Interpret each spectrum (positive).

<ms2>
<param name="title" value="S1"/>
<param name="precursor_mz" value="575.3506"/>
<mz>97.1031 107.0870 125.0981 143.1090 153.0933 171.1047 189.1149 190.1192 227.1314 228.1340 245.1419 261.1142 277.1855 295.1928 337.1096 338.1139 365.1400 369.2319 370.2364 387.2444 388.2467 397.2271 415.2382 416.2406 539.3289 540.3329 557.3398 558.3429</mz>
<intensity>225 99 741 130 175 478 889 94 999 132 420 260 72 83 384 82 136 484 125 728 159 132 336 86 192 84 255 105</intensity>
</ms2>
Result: Best ion formula, uncertain: C29H51O11+. It comes off at 344 s.
Assigned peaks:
- m/z 557.3398 C29H49O10+ loss of H2O
- m/z 539.3289 C29H47O9+ loss of 2 H2O
- m/z 415.2382 C21H35O8+ loss of C8H16O3
- m/z 397.2271 C21H33O7+ loss of C8H18O4
- m/z 369.2319 C20H33O6+
- m/z 295.1928 C17H27O4+
- m/z 261.1142 C15H17O4+
- m/z 245.1419 C12H21O5+
- m/z 227.1314 C12H19O4+
- m/z 189.1149 C9H17O4+
- m/z 153.0933 C9H13O2+
- m/z 143.1090 C8H15O2+
- m/z 125.0981 C8H13O+
- m/z 107.0870 C8H11+
- m/z 97.1031 C7H13+

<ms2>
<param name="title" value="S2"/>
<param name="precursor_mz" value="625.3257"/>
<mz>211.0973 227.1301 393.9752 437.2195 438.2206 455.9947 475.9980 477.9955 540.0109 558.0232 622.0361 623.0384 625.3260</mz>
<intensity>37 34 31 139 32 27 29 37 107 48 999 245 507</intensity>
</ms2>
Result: Best ion formula, uncertain: C30H50NaO12+. This scan alone may not settle the call. Some main peaks are unassigned, so the spectrum may be mixed. It comes off at 351 s.

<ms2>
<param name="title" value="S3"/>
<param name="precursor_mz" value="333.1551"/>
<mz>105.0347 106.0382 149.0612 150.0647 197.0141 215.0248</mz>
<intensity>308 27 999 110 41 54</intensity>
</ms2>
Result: Likely Diethylene glycol dibenzoate, O=C(OCCOCCOC(=O)c1ccccc1)c1ccccc1 (C18H18O5, [M+NH4]+). The selected precursor is its M+1 isotope peak. Estimated probability 0.76. It comes off at 363 s.

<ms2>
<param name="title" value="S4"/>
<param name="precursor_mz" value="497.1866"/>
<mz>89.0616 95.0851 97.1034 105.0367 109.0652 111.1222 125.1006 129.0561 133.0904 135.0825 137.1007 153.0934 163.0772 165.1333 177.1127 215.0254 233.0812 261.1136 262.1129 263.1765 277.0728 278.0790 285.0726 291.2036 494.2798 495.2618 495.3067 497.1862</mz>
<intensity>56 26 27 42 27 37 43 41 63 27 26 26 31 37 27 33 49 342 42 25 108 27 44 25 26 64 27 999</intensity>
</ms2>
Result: Low-mass fragments fit 97.1034 C7H13+, 89.0616 C4H9O2+. It comes off at 337 s.

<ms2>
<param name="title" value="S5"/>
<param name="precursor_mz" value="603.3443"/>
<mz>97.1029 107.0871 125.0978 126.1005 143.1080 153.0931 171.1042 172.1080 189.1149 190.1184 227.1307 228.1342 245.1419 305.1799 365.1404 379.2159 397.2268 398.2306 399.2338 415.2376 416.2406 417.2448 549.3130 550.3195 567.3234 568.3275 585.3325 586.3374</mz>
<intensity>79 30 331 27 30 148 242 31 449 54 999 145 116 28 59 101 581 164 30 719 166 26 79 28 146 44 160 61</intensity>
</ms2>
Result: Best ion formula, uncertain: C30H51O12+. It comes off at 349 s.
Assigned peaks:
- m/z 585.3325 C30H49O11+ loss of H2O
- m/z 567.3234 C30H47O10+ loss of 2 H2O
- m/z 549.3130 C30H45O9+ loss of 3 H2O
- m/z 415.2376 C21H35O8+ loss of C9H16O4
- m/z 397.2268 C21H33O7+
- m/z 379.2159 C21H31O6+
- m/z 245.1419 C12H21O5+
- m/z 227.1307 C12H19O4+
- m/z 189.1149 C9H17O4+
- m/z 171.1042 C9H15O3+
- m/z 153.0931 C9H13O2+
- m/z 125.0978 C8H13O+
- m/z 97.1029 C7H13+

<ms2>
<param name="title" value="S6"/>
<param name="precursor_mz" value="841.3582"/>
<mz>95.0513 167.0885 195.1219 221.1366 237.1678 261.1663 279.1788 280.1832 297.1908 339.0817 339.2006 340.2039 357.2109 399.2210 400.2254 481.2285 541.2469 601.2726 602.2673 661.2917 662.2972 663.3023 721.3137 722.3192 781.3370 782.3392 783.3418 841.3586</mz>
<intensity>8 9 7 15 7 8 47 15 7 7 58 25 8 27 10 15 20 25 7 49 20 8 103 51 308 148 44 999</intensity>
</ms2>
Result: Precursor loses C2H4O2 to 781.3370, C6H12O6 to 661.2917. It comes off at 341 s.

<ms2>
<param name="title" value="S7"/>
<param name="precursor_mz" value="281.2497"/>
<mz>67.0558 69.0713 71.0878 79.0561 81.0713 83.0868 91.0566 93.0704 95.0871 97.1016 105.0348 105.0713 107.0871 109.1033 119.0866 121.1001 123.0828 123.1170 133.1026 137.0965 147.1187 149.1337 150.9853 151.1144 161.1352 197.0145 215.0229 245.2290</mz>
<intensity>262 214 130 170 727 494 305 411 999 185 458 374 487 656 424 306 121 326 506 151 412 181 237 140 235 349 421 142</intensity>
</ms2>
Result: Best ion formula, uncertain: C18H33O2+. Estimated probability 0.80. It comes off at 367 s.
Assigned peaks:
- m/z 245.2290 C18H29+ loss of 2 H2O
- m/z 151.1144 C10H15O+ loss of C8H18O
- m/z 149.1337 C11H17+ loss of C7H16O2
- m/z 147.1187 C11H15+ loss of C7H18O2
- m/z 137.0965 C9H13O+ loss of C9H20O
- m/z 133.1026 C10H13+ loss of C8H20O2
- m/z 123.1170 C9H15+ loss of C9H18O2
- m/z 123.0828 C8H11O+ loss of C10H22O
- m/z 121.1001 C9H13+ loss of C9H20O2
- m/z 119.0866 C9H11+ loss of C9H22O2
- m/z 109.1033 C8H13+ loss of C10H20O2
- m/z 107.0871 C8H11+ loss of C10H22O2
- m/z 105.0713 C8H9+ loss of C10H24O2
- m/z 97.1016 C7H13+ loss of C11H20O2
- m/z 95.0871 C7H11+ loss of C11H22O2
- m/z 93.0704 C7H9+ loss of C11H24O2
- m/z 83.0868 C6H11+ loss of C12H22O2
- m/z 81.0713 C6H9+
- m/z 79.0561 C6H7+
- m/z 71.0878 C5H11+
- m/z 69.0713 C5H9+
- m/z 67.0558 C5H7+

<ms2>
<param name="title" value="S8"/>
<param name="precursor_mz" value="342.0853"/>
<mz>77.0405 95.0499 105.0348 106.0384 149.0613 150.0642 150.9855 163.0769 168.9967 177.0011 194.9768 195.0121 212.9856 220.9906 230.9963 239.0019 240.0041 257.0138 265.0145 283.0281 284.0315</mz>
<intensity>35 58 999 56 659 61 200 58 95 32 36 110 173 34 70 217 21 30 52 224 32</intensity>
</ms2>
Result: Formula candidates: C13H17N3O6P+ (97% of fragment height). It comes off at 360 s.

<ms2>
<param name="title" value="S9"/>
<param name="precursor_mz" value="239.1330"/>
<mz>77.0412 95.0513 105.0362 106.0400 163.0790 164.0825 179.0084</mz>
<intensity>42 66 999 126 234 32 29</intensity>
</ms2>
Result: Formula candidates: C11H19N4S+ (59% of fragment height). It comes off at 332 s.

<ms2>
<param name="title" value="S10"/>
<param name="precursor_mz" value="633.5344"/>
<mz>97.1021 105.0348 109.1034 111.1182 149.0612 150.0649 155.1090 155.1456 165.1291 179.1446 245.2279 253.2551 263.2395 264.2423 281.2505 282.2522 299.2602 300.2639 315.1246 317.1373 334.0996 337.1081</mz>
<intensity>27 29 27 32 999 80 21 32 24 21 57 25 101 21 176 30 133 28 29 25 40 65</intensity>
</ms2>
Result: Best ion formula, uncertain: C36H73O8+. This scan alone may not settle the call. Estimated probability 0.85. It comes off at 367 s.
Assigned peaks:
- m/z 299.2602 C18H35O3+
- m/z 281.2505 C18H33O2+
- m/z 263.2395 C18H31O+
- m/z 245.2279 C18H29+
- m/z 149.0612 C9H9O2+
Possible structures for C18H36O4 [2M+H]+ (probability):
- 9,10-Dihydroxystearic acid, CCCCCCCCC(O)C(O)CCCCCCCC(=O)O: 0.30
- 1-[(2S,5R)-5-ethyloxolan-2-yl]dodecane-1,4,5-triol, CCCCCCCC(O)C(O)CCC(O)C1CCC(CC)O1: 0.05
- 10,11-dihydroxy stearic acid, CCCCCCCC(O)C(O)CCCCCCCCC(=O)O: 0.03
- other: 0.62

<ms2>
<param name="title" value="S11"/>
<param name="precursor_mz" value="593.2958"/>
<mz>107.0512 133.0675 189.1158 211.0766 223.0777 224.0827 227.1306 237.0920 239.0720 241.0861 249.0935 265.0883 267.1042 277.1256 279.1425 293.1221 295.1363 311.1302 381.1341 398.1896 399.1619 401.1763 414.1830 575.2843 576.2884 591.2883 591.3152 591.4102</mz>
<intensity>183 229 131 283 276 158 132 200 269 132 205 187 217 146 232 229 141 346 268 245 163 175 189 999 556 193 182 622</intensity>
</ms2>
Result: Best ion formula, uncertain: C38H41O6+. This scan alone may not settle the call. Estimated probability 0.64. It comes off at 358 s.
Assigned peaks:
- m/z 575.2843 C38H39O5+ loss of H2O
- m/z 401.1763 C26H25O4+ loss of C12H16O2
- m/z 399.1619 C26H23O4+ loss of C12H18O2
- m/z 381.1341 C22H21O6+
- m/z 311.1302 C19H19O4+
- m/z 295.1363 C19H19O3+
- m/z 293.1221 C19H17O3+
- m/z 279.1425 C19H19O2+
- m/z 277.1256 C19H17O2+
- m/z 267.1042 C17H15O3+
- m/z 265.0883 C17H13O3+
- m/z 249.0935 C17H13O2+
- m/z 241.0861 C15H13O3+
- m/z 239.0720 C15H11O3+
- m/z 237.0920 C16H13O2+
- m/z 227.1306 C12H19O4+
- m/z 223.0777 C15H11O2+
- m/z 211.0766 C14H11O2+
- m/z 107.0512 C7H7O+

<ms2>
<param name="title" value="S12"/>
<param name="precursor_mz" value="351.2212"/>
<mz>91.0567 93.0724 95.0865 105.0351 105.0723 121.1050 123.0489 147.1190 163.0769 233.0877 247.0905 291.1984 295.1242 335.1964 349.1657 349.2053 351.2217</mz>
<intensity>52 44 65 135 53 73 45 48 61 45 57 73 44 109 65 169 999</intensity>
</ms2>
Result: The ion is C20H31O5+. This scan alone may not settle the call. It comes off at 330 s.

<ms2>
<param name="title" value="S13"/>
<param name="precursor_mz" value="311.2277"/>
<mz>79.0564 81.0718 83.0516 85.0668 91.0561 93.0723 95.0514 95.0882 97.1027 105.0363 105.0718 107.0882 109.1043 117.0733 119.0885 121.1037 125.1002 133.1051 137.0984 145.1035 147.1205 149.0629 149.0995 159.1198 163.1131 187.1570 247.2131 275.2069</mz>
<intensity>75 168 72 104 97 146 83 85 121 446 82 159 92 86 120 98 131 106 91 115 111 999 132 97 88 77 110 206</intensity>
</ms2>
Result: Precursor loses 2 H2O to 275.2069, CH2O2 + H2O to 247.2131. Low-mass fragments fit 137.0984 C9H13O+, 121.1037 C9H13+, 97.1027 C7H13+, 95.0514 C6H7O+, 85.0668 C5H9O+, 81.0718 C6H9+, 79.0564 C6H7+. It comes off at 328 s.

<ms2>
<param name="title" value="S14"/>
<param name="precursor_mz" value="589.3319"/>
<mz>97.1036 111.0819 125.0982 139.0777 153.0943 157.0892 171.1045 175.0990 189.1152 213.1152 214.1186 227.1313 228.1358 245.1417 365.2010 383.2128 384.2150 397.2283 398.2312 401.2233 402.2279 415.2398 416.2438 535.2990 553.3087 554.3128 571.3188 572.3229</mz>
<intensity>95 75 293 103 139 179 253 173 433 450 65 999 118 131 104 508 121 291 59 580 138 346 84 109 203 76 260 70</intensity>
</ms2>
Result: Precursor loses H2O to 571.3188, 2 H2O to 553.3087, 3 H2O to 535.2990. Low-mass fragments fit 97.1036 C7H13+. Formula candidates: C28H49N2O11+ (96% of fragment height). It comes off at 338 s.

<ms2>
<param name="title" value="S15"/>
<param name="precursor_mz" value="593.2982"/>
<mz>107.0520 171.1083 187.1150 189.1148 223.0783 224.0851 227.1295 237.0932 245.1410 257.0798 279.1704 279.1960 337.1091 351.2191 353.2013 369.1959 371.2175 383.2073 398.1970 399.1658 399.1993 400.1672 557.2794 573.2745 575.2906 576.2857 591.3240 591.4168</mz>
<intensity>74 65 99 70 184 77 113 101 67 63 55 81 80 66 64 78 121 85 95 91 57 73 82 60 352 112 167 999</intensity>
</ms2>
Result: Best ion formula, uncertain: C29H46NaO11+. Another ion of the same compound would help confirm this. It comes off at 342 s.

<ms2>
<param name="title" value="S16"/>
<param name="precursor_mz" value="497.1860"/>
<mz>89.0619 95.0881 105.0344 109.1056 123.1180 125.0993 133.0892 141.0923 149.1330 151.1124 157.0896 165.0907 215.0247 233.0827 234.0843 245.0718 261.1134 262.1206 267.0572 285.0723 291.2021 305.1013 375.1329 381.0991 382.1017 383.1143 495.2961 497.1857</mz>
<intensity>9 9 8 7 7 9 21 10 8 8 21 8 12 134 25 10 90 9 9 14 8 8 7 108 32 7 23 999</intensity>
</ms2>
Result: Low-mass fragments fit 123.1180 C9H15+, 89.0619 C4H9O2+. It comes off at 340 s.

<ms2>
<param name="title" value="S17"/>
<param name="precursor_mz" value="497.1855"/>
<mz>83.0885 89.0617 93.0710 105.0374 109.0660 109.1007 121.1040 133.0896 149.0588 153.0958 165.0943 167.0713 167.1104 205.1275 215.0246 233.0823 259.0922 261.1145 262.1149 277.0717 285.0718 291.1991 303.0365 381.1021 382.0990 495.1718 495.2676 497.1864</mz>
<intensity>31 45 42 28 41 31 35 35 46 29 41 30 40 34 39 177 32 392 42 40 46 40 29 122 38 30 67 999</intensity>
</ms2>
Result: Low-mass fragments fit 93.0710 C7H9+, 89.0617 C4H9O2+. It comes off at 334 s.

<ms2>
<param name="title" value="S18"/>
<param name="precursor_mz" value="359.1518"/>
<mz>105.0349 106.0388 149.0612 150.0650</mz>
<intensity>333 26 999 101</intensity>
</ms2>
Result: Likely Triethylene glycol dibenzoate, O=C(OCCOCCOCCOC(=O)c1ccccc1)c1ccccc1 (C20H22O6, [M+H]+). Estimated probability 0.89. It comes off at 366 s.
Assigned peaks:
- m/z 149.0612 C9H9O2+ (piece *CCOC(=O)c1ccccc1)
- m/z 105.0349 C7H5O+ benzoyl
Possible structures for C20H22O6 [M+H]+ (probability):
- Triethylene glycol dibenzoate, O=C(OCCOCCOCCOC(=O)c1ccccc1)c1ccccc1: 0.89
- other: 0.11

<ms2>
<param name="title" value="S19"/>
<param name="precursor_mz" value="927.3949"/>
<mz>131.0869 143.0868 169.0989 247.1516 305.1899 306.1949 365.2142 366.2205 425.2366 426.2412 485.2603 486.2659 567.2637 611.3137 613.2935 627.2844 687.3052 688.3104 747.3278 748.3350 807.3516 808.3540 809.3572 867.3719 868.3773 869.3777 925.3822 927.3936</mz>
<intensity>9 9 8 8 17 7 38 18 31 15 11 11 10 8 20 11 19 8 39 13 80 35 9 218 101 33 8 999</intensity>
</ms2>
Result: Precursor loses C2H4O2 to 867.3719, C6H12O6 to 747.3278. It comes off at 354 s.

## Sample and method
Source: Homo sapiens
Mass spectrometer: maXis
Preparation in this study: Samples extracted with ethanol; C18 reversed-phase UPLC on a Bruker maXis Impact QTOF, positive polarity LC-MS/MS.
Clinical group: healthy late preterm infant
Material: oral cavity swab
Method: C18 RP-UPLC maXis Impact positive mode
Keywords: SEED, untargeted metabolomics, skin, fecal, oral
